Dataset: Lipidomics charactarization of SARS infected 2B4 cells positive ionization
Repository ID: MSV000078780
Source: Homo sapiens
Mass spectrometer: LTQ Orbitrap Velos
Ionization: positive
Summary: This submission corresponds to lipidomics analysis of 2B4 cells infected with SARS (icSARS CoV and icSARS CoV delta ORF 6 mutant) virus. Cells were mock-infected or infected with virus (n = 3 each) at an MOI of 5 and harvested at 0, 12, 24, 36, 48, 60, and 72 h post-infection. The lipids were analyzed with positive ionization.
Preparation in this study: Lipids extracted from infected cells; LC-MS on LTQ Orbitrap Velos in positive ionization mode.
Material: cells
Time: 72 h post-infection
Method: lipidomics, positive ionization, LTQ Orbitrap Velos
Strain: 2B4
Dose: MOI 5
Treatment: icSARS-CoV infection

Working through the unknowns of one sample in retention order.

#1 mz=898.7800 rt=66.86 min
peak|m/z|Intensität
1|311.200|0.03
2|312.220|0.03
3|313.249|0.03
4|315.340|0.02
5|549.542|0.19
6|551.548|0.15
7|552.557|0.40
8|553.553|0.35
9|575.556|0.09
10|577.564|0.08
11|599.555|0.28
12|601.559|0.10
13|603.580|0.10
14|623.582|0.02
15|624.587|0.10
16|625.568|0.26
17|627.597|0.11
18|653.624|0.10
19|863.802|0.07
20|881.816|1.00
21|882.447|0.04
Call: Best ion formula, uncertain: C57H104NO6+. This scan alone may not settle the call.

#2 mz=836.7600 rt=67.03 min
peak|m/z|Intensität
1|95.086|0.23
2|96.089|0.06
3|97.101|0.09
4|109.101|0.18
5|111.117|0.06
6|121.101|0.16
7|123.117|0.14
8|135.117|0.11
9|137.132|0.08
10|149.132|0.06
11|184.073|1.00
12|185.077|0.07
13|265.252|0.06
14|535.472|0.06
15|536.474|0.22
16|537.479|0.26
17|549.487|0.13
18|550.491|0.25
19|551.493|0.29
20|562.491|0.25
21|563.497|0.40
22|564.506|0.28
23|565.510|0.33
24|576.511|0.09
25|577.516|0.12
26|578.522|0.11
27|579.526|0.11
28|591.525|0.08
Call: Low-mass fragments fit 135.117 C10H15+, 123.117 C9H15+, 121.101 C9H13+, 109.101 C8H13+, 95.086 C7H11+.

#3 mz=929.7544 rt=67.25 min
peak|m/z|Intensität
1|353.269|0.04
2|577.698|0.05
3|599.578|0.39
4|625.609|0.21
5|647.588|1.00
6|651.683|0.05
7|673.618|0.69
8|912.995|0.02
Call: Ion formula C59H102NaO6+; adduct and structure open. This scan alone may not settle the call.

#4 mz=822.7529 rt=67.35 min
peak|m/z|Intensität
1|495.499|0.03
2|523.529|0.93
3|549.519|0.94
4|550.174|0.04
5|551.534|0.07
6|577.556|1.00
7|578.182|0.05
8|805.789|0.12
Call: Best ion formula, uncertain: C51H100NO6+. This scan alone may not settle the call.

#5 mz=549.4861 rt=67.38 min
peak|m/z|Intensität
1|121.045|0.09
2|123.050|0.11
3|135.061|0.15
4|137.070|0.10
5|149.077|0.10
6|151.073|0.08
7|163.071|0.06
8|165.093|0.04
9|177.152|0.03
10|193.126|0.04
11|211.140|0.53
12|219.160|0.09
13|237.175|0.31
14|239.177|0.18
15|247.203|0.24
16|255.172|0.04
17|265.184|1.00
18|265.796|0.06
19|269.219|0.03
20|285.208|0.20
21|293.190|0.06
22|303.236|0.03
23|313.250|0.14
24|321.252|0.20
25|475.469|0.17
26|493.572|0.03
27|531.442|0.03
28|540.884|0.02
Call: Ion formula C35H65O4+; adduct and structure open. This scan alone may not settle the call. Some main peaks are unassigned, so the spectrum may be mixed.

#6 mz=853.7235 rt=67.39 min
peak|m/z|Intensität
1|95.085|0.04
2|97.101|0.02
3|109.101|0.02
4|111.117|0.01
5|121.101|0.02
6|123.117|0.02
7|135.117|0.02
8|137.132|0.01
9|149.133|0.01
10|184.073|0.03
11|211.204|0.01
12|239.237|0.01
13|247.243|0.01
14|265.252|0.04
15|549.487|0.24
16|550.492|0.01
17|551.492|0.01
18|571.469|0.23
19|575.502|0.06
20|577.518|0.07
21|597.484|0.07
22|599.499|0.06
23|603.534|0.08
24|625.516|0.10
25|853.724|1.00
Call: C53H98NaO6+; most likely C53H98O6 as [M+Na]+. No structure assigned. Class: Glycerolipids.

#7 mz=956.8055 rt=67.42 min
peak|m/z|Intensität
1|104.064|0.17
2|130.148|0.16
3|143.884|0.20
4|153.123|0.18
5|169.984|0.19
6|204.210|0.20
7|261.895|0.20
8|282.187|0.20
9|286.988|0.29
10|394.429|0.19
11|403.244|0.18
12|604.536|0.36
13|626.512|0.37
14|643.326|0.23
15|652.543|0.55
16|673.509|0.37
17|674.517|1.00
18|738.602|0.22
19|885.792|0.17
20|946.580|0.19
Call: Best ion formula, uncertain: C63H106NO5+.

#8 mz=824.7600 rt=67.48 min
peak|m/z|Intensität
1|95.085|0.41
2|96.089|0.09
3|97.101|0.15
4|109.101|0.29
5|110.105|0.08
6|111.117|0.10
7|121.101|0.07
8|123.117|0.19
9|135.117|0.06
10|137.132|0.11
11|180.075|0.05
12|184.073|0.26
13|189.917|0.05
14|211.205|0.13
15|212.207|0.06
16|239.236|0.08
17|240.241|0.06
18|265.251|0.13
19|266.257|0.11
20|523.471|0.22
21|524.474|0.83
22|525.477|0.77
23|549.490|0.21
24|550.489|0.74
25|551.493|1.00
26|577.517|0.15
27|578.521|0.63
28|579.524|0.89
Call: Best ion formula, uncertain: C51H100NO6+. What was isolated is the M+2 isotope of that ion.

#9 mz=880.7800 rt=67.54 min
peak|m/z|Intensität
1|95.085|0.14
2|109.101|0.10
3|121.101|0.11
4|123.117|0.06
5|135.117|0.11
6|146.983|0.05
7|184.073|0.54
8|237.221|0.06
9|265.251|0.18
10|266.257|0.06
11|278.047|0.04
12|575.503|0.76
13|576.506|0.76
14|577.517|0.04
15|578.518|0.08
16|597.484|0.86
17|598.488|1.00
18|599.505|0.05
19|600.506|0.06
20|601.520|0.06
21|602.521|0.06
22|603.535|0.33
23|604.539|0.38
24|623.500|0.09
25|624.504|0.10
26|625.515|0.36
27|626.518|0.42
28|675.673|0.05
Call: Low-mass fragments fit 135.117 C10H15+, 123.117 C9H15+, 121.101 C9H13+, 109.101 C8H13+, 95.085 C7H11+.

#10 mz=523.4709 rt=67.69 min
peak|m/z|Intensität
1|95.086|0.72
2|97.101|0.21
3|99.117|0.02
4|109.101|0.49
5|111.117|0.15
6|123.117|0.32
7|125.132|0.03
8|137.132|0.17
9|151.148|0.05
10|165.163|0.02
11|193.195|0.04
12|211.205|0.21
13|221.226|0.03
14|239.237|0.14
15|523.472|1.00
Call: Fragment formulas: 123.117 C9H15+, 109.101 C8H13+, 97.101 C7H13+, 95.086 C7H11+. Best ion formula, uncertain: C33H63O4+.

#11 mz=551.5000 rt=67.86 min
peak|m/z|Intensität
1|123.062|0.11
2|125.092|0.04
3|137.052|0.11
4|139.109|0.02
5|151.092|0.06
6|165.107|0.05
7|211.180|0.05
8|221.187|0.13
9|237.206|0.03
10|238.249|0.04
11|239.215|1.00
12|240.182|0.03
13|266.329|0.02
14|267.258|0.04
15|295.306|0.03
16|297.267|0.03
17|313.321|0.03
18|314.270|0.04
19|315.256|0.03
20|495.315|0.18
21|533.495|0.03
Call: Ion formula C35H67O4+; adduct and structure open. This scan alone may not settle the call.

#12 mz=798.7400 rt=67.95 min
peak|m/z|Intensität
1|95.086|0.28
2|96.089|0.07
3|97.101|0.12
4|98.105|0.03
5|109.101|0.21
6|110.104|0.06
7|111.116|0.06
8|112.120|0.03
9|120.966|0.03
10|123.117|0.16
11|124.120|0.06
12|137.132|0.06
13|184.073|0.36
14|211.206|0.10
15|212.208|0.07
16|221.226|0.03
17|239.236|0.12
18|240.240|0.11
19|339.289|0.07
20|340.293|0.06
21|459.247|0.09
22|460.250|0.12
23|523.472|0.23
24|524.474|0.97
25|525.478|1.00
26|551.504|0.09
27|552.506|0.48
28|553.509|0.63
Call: Low-mass fragments fit 123.117 C9H15+, 111.116 C8H15+, 109.101 C8H13+, 97.101 C7H13+, 95.086 C7H11+.

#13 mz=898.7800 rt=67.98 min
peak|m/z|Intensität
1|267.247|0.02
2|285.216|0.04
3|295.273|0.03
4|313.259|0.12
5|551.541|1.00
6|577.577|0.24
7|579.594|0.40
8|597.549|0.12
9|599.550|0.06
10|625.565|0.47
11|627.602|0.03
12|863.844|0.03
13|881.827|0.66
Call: Best ion formula, uncertain: C57H104NO6+. This scan alone may not settle the call.

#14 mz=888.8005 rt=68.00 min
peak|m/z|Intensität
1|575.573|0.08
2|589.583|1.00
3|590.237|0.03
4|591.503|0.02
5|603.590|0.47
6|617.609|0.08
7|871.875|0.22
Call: Best ion formula, uncertain: C56H106NO6+. This scan alone may not settle the call.

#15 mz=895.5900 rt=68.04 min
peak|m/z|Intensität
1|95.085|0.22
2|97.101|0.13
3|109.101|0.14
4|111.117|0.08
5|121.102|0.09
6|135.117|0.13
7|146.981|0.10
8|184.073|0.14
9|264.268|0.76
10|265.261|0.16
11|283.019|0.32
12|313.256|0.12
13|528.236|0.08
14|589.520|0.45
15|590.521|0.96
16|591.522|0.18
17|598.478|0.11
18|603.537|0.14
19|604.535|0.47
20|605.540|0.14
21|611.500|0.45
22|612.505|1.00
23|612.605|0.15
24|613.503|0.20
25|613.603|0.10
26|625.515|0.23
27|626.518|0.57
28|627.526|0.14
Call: Low-mass fragments fit 135.117 C10H15+, 111.117 C8H15+, 109.101 C8H13+, 97.101 C7H13+, 95.085 C7H11+.
